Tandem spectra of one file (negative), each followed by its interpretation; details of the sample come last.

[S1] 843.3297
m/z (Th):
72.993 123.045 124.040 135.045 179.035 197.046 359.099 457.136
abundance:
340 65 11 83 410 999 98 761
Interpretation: Small ions: 123.045 C7H7O2-, 72.993 C2HO3-. Energy setting: 27.5.

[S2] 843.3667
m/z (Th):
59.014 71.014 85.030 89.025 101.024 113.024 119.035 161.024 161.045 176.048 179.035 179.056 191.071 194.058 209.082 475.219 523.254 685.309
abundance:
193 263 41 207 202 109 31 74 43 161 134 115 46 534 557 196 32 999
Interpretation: Ion formula probably C40H59O19-. Energy setting: 27.5.
Peak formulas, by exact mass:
  685.309 C33H49O15-
  475.219 C22H35O11-
  209.082 C11H13O4-
  194.058 C10H10O4-•
  191.071 C11H11O3-
  179.056 C6H11O6-
  179.035 C9H7O4-
  176.048 C10H8O3-•
  161.045 C6H9O5-
  161.024 C9H5O3-
  113.024 C5H5O3-
  101.024 C4H5O3-
  89.025 C3H5O3-
  85.030 C4H5O2-
  71.014 C3H3O2-
  59.014 C2H3O2-

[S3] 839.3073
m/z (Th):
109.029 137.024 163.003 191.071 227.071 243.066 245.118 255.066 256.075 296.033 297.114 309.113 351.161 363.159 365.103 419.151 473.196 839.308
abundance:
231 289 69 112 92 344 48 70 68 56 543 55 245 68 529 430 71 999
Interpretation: Ion formula probably C50H47O12-. Energy setting: 27.5.
Peak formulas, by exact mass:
  839.308 C50H47O12- precursor
  473.196 C29H29O6-
  419.151 C25H23O6-
  365.103 C21H17O6-
  363.159 C23H23O4-
  351.161 C22H23O4-
  309.113 C19H17O4-
  297.114 C18H17O4-
  256.075 C15H12O4-•
  255.066 C15H11O4-
  245.118 C15H17O3-
  243.066 C14H11O4-
  227.071 C14H11O3-
  191.071 C11H11O3-
  137.024 C7H5O3-
  109.029 C6H5O2-

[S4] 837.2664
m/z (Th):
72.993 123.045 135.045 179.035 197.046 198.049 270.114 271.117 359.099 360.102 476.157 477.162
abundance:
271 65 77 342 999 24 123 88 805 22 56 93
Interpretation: Ion formula probably C35H49O23-. Energy setting: 27.5.
Peak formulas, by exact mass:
  477.162 C20H29O13-
  359.099 C15H19O10-
  197.046 C9H9O5-
  179.035 C9H7O4-
  135.045 C8H7O2-
  123.045 C7H7O2-
  72.993 C2HO3-

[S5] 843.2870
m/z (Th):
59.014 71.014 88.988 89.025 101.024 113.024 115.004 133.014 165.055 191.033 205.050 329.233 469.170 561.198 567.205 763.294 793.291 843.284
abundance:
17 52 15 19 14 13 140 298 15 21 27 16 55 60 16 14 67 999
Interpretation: Small ions: 115.004 C4H3O4-, 89.025 C3H5O3-, 71.014 C3H3O2-, 59.014 C2H3O2-. Energy setting: 27.5.

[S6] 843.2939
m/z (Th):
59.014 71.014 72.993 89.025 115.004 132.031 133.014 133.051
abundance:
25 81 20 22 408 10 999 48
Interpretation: Small ions: 115.004 C4H3O4-, 71.014 C3H3O2-. Energy setting: 27.5.

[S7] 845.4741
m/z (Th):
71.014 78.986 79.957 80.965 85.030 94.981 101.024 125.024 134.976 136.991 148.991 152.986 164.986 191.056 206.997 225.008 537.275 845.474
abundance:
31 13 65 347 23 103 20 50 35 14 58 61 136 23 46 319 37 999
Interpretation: Small ions: 125.024 C6H5O3-, 101.024 C4H5O3-, 85.030 C4H5O2-, 71.014 C3H3O2-. Energy setting: 27.5.

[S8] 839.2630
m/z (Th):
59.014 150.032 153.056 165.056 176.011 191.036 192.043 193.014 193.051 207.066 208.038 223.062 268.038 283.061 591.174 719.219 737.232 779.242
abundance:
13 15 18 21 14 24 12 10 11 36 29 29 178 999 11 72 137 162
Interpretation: Ion formula probably C38H47O21-. Energy setting: 27.5.
Peak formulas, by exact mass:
  779.242 C36H43O19- loss of C2H4O2
  737.232 C34H41O18-
  719.219 C34H39O17-
  283.061 C16H11O5-
  268.038 C15H8O5-•

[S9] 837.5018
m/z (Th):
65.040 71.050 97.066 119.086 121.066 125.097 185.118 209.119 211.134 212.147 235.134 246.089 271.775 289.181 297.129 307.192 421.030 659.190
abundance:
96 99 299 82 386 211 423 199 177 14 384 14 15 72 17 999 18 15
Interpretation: Small ions: 125.097 C8H13O-, 121.066 C8H9O-, 119.086 C9H11-, 97.066 C6H9O-, 71.050 C4H7O-, 65.040 C5H5-. Energy setting: 27.5.

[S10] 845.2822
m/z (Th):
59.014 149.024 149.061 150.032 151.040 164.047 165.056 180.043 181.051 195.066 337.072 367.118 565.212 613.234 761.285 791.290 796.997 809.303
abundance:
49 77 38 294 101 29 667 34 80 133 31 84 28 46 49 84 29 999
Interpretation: Ion formula probably C42H50ClO16-. Energy setting: 27.5.
Chance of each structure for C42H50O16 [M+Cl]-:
  COc1cc(C(O)C(CO)Oc2c(OC)cc(C3OCC4C(c5cc(OC)c(OC(CO)C(O)c6cccc(O)c6OC)c(OC)c5)OCC34)cc2OC)ccc1O: 6%
  Phyllostadimer A, COc1cc(C(O)C2COC(c3cc(OC)c(O)c(OC)c3)C(C3COC(C(O)c4ccc(O)c(OC)c4)COC3c3cc(OC)c(O)c(OC)c3)CO2)ccc1O: 6%
  COc1cc(C(O)C(CO)Oc2c(OC)cc(C3OCC4C(c5cc(OC)c(OC(CO)C(O)c6ccc(O)c(OC)c6)c(OC)c5)OCC34)cc2OC)ccc1O: 5%
  not listed: 83%
Peak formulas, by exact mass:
  809.303 C42H49O16- loss of HCl
  791.290 C42H47O15- loss of H3ClO
  761.285 C41H45O14- loss of CH5ClO2
  195.066 C10H11O4-
  181.051 C9H9O4-
  165.056 C9H9O3-
  151.040 C8H7O3-
  150.032 C8H6O3-•
  149.024 C8H5O3-
  59.014 C2H3O2-

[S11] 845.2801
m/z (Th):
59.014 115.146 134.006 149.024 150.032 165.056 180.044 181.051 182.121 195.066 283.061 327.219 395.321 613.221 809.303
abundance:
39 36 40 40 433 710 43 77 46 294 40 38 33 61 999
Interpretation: C42H50ClO16-; most likely C42H50O16 as [M+Cl]-. No structure assigned. Energy setting: 27.5.
Chance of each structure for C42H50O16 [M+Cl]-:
  COc1cc(C(O)C(CO)Oc2c(OC)cc(C3OCC4C(c5cc(OC)c(OC(CO)C(O)c6cccc(O)c6OC)c(OC)c5)OCC34)cc2OC)ccc1O: 6%
  Phyllostadimer A, COc1cc(C(O)C2COC(c3cc(OC)c(O)c(OC)c3)C(C3COC(C(O)c4ccc(O)c(OC)c4)COC3c3cc(OC)c(O)c(OC)c3)CO2)ccc1O: 6%
  COc1cc(C(O)C(CO)Oc2c(OC)cc(C3OCC4C(c5cc(OC)c(OC(CO)C(O)c6ccc(O)c(OC)c6)c(OC)c5)OCC34)cc2OC)ccc1O: 5%
  not listed: 83%
Peak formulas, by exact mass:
  809.303 C42H49O16- loss of HCl
  613.221 C33H38ClO9-
  283.061 C16H11O5-
  195.066 C10H11O4-
  181.051 C9H9O4-
  165.056 C9H9O3-
  150.032 C8H6O3-•
  149.024 C8H5O3-

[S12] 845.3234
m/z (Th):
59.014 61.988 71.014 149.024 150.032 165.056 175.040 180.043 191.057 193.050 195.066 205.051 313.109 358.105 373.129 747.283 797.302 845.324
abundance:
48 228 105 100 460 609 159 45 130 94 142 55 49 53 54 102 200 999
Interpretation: Small ions: 71.014 C3H3O2-, 59.014 C2H3O2-. Energy setting: 27.5.

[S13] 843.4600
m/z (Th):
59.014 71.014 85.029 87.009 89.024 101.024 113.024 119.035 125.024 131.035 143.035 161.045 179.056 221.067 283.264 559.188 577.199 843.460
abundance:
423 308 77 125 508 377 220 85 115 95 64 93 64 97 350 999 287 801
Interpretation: Small ions: 125.024 C6H5O3-, 113.024 C5H5O3-, 101.024 C4H5O3-, 89.024 C3H5O3-, 87.009 C3H3O3-, 85.029 C4H5O2-, 71.014 C3H3O2-, 59.014 C2H3O2-. Energy setting: 27.5.

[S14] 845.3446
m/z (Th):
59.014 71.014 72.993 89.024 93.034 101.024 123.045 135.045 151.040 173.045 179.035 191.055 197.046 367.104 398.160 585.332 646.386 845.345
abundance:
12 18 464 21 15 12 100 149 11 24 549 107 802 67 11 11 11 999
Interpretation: Small ions: 123.045 C7H7O2-, 72.993 C2HO3-. Energy setting: 27.5.

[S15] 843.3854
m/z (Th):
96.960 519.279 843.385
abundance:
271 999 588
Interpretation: C41H63O16S-; most likely C41H64O16S as [M-H]-. No structure assigned. Energy setting: 27.5.
Chance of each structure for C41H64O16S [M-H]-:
  CC1OC(OC2C(OC3CCC4(C)C5=CC(O)C67C(=O)OC(C)(C8CCC(C)(C)O8)C6CCC7(C)C5CCC4C3(C)C)OCC(OS(=O)(=O)O)C2O)C(O)C(O)C1O: 5%
  C=C1CCC2(C(=O)OC3OC(COC4OC(CO)C(O)C(O)C4O)C(O)C(O)C3O)CCC3(C)C(=CCC4C5(C)CCC(OS(=O)(=O)O)C(C)(C)C5CCC43C)C2C1 (in silico): 4%
  CC(C)=CCCC1(C)OC(=O)C23C(O)C=C4C(CCC5C4(C)CCC(OC4OCC(OS(=O)(=O)O)C(O)C4OC4OC(C)C(O)C(O)C4O)C5(C)C)C2(C)CCC13O: 3%
  not listed: 88%
Peak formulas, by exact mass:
  843.385 C41H63O16S- precursor
  519.279 C29H43O6S-
  96.960 HO4S-

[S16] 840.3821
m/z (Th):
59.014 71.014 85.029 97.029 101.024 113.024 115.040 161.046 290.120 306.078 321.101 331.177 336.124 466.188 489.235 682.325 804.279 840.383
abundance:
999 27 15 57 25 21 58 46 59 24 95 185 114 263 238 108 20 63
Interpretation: Small ions: 115.040 C5H7O3-, 97.029 C5H5O2-, 59.014 C2H3O2-. Energy setting: 27.5.

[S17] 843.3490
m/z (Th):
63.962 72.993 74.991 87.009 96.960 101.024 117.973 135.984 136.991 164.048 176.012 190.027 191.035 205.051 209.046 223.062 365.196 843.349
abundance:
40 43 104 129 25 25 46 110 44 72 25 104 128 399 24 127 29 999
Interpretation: Small ions: 101.024 C4H5O3-, 87.009 C3H3O3-, 72.993 C2HO3-. Energy setting: 27.5.

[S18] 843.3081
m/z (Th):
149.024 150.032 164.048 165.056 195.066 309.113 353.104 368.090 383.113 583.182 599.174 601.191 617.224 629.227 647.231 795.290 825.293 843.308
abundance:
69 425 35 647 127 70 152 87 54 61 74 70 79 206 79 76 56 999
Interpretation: C42H51O18-; most likely C42H52O18 as [M-H]-. No structure assigned. Energy setting: 27.5.
Peak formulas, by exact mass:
  843.308 C42H51O18- precursor
  795.290 C41H47O16- loss of CH4O2
  647.231 C39H35O9-
  629.227 C32H37O13-
  617.224 C31H37O13-
  601.191 C30H33O13-
  583.182 C30H31O12-
  383.113 C21H19O7-
  368.090 C20H16O7-•
  353.104 C20H17O6-
  309.113 C19H17O4-
  195.066 C10H11O4-
  165.056 C9H9O3-
  150.032 C8H6O3-•
  149.024 C8H5O3-

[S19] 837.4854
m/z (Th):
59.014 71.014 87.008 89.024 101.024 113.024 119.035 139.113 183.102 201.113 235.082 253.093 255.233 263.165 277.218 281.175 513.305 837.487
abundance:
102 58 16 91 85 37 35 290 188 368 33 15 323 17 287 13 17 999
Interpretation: Small ions: 139.113 C9H15O-, 113.024 C5H5O3-, 101.024 C4H5O3-, 89.024 C3H5O3-, 71.014 C3H3O2-, 59.014 C2H3O2-. Energy setting: 27.5.

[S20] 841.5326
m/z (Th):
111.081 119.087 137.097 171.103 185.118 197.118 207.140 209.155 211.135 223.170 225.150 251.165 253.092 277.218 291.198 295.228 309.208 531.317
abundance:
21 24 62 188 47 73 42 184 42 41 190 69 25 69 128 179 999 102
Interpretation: Small ions: 171.103 C9H15O3-, 137.097 C9H13O-. Energy setting: 27.5.

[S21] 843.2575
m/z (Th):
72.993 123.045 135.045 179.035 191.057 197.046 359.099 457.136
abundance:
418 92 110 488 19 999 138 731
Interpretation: Small ions: 123.045 C7H7O2-, 72.993 C2HO3-. Energy setting: 27.5.

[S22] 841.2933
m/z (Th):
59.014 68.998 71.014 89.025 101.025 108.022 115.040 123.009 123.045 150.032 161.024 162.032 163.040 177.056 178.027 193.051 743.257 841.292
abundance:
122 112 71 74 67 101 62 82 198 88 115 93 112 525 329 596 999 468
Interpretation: Ion formula probably C42H49O18-. Energy setting: 27.5.
Peak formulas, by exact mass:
  841.292 C42H49O18- precursor
  743.257 C37H43O16- loss of C5H6O2
  193.051 C10H9O4-
  178.027 C9H6O4-•
  177.056 C10H9O3-
  163.040 C9H7O3-
  161.024 C9H5O3-
  123.045 C7H7O2-
  115.040 C5H7O3-
  108.022 C6H4O2-•
  101.025 C4H5O3-
  89.025 C3H5O3-
  71.014 C3H3O2-
  68.998 C3HO2-
  59.014 C2H3O2-

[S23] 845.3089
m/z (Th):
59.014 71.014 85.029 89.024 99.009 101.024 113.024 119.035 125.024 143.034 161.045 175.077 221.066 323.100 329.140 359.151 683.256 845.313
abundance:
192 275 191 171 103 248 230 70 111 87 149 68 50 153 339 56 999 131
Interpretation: Tentatively COc1cc(CC2COC(c3ccc(OC4OC(CO)C(O)C(O)C4O)c(OC)c3)C2COC2OC(CO)C(O)C(O)C2O)ccc1OC1OC(CO)C(O)C(O)C1O or a related isomer (C38H54O21, [M-H]-). Energy setting: 27.5.
Peak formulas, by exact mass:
  845.313 C38H53O21- precursor
  683.256 C32H43O16-
  359.151 C20H23O6-
  329.140 C19H21O5-
  323.100 C12H19O10-
  221.066 C8H13O7-
  175.077 C11H11O2-
  161.045 C6H9O5-
  143.034 C6H7O4-
  125.024 C6H5O3-
  119.035 C4H7O4-
  113.024 C5H5O3-
  101.024 C4H5O3-
  99.009 C4H3O3-
  89.024 C3H5O3-
  85.029 C4H5O2-
  71.014 C3H3O2-
  59.014 C2H3O2-

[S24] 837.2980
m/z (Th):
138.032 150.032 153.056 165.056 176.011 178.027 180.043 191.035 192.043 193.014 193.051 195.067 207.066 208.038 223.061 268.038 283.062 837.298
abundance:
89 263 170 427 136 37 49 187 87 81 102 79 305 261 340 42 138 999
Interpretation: C43H49O17-; most likely C43H50O17 as [M-H]-. No structure assigned. Energy setting: 27.5.
Chance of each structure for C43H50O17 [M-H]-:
  COc1cc(C(O)C(CO)Oc2c(OC)cc(C3OCC4C(c5cc(OC)c(OC(CO)C(=O)c6cc(OC)c(O)c(OC)c6)c(OC)c5)OCC34)cc2OC)ccc1O (in silico): 9%
  COc1ccc(C(O)C(CO)Oc2c(OC)cc(C3OCC4C(c5cc(OC)c(OC(CO)C(=O)c6cc(OC)c(O)c(OC)c6)c(OC)c5)OCC34)cc2OC)cc1O (in silico): 4%
  not listed: 87%
Peak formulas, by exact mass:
  837.298 C43H49O17- precursor
  283.062 C16H11O5-
  223.061 C11H11O5-
  208.038 C10H8O5-•
  207.066 C11H11O4-
  195.067 C10H11O4-
  193.051 C10H9O4-
  193.014 C9H5O5-
  192.043 C10H8O4-•
  191.035 C10H7O4-
  180.043 C9H8O4-•
  165.056 C9H9O3-
  153.056 C8H9O3-
  150.032 C8H6O3-•
  138.032 C7H6O3-•

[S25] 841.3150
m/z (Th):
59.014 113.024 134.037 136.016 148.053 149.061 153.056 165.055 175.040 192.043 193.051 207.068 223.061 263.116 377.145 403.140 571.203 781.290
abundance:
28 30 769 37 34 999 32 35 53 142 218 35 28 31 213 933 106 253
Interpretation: Ion formula probably C39H53O20-. Energy setting: 27.5.
Peak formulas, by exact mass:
  781.290 C37H49O18- loss of C2H4O2
  571.203 C26H35O14-
  403.140 C21H23O8-
  377.145 C16H25O10-
  193.051 C10H9O4-
  192.043 C10H8O4-•
  175.040 C10H7O3-
  149.061 C9H9O2-
  134.037 C8H6O2-•

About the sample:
Organism listed for the study: Coptis chinensis
Instrument: Q Exactive
Data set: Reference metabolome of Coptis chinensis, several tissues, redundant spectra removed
